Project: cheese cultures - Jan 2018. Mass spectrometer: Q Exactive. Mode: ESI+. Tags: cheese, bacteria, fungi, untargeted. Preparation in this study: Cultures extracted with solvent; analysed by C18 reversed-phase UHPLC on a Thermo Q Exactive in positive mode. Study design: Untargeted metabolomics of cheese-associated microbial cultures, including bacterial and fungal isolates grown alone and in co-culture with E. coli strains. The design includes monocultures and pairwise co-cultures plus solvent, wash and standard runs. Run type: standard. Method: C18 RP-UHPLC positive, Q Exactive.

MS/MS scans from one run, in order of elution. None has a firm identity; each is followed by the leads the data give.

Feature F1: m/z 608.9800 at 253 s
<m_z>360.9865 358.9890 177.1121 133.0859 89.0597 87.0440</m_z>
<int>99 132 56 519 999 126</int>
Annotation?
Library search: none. No confident formula.

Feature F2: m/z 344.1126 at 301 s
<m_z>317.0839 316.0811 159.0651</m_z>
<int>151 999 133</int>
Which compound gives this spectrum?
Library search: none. Ranked ion formulas (unconfirmed): C18H18NO6+ (65% of fragment height). The first would be C18H17NO6 as [M+H]+. If C18H18NO6+: peaks explained: 316.0811 C16H14NO6+, 159.0651 C7H11O4+. Losses from the precursor: C2H4 to 316.0811.

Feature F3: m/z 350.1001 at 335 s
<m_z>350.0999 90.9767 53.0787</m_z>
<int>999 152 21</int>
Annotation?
Composition C18H17NNaO5+; not identified further. This ion alone may not settle the call.

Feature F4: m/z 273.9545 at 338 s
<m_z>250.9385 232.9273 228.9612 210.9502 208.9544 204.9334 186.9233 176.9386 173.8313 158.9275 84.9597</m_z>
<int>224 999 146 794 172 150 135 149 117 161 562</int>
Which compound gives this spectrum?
Reads as inorganic or metal-containing ion.

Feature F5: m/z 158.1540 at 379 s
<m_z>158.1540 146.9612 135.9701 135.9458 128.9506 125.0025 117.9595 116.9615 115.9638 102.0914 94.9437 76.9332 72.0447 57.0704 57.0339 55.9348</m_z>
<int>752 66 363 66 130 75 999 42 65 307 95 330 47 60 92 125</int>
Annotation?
C9H20NO+; most likely C9H19NO as [M+H]+. No structure assigned. Some main peaks are unassigned, so the spectrum may be mixed.

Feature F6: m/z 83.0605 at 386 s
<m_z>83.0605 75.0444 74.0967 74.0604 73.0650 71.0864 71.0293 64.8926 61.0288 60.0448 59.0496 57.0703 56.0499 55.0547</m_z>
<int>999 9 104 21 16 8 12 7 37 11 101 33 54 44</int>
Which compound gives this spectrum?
Ion formula probably C4H7N2+.

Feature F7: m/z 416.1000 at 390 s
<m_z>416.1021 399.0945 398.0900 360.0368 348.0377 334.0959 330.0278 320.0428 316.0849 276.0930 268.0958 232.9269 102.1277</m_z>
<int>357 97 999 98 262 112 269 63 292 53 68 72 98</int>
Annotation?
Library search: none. No confident formula. Losses from the precursor: H2O to 398.0900, C5H8 to 348.0377.

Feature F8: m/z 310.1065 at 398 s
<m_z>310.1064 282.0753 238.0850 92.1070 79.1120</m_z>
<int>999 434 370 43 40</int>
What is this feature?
C18H16NO4+; most likely C18H15NO4 as [M+H]+. No structure assigned.
Ranked candidates for C18H15NO4 [M+H]+: ethyl 4-(1,3-dioxo-4H-isoquinolin-2-yl)benzoate, CCOC(=O)c1ccc(N2C(=O)Cc3ccccc3C2=O)cc1, p=40%; ethyl 2-(4-hydroxyphenyl)-4-oxoquinoline-1-carboxylate, CCOC(=O)n1c(-c2ccc(O)cc2)cc(=O)c2ccccc21, p=10%; none of these, p=50%
Fragment ions: 238.0850 = C15H12NO2+; 282.0753 = C16H12NO4+; 310.1064 = precursor

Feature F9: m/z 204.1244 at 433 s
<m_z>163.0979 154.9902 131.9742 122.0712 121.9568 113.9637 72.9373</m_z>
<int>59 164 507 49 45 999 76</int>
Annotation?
Ion formula probably C10H14N5+. The call may need more than this one scan. Some main peaks are unassigned, so the spectrum may be mixed.

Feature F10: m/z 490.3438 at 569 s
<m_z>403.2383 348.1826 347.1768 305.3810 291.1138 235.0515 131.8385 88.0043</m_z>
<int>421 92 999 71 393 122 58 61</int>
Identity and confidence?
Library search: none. Ranked ion formulas (unconfirmed): C29H49NO3P+ (80% of fragment height).

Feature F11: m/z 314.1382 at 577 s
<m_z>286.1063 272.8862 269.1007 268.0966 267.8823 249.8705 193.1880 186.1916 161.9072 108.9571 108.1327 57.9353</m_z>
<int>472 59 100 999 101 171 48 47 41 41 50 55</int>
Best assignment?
[M+H]+ of C18H19NO4; probably Coumarin 314, CCOC(=O)c1cc2cc3c4c(c2oc1=O)CCCN4CCC3 or a near isomer. Class: Coumarins and derivatives.
Ranked candidates for C18H19NO4 [M+H]+: Coumarin 314, CCOC(=O)c1cc2cc3c4c(c2oc1=O)CCCN4CCC3, p=42%; none of these, p=58%
Fragment ions: 268.0966 = C16H14NO3+; 286.1063 = C16H16NO4+

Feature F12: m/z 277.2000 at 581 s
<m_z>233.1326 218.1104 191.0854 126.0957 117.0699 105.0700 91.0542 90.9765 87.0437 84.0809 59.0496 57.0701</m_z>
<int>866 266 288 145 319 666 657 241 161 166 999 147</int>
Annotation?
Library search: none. No confident formula.

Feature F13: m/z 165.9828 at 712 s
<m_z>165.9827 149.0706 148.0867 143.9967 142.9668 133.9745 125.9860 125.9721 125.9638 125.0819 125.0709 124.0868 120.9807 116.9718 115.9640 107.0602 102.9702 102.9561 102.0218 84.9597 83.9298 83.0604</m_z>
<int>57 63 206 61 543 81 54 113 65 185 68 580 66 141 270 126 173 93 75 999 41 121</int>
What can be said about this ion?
Reads as inorganic or metal-containing ion.

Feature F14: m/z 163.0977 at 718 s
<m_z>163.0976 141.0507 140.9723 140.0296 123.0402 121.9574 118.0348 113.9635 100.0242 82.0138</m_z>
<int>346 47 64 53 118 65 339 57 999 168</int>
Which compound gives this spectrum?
Ion formula probably C8H11N4+. The call may need more than this one scan. Some main peaks are unassigned, so the spectrum may be mixed.

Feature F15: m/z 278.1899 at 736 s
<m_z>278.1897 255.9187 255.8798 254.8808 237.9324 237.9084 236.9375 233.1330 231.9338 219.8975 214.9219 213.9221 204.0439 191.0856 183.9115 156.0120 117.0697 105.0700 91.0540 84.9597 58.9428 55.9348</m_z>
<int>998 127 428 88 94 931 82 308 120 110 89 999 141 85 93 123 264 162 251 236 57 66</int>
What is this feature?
Composition C20H24N+; not identified further. Some main peaks are unassigned, so the spectrum may be mixed.
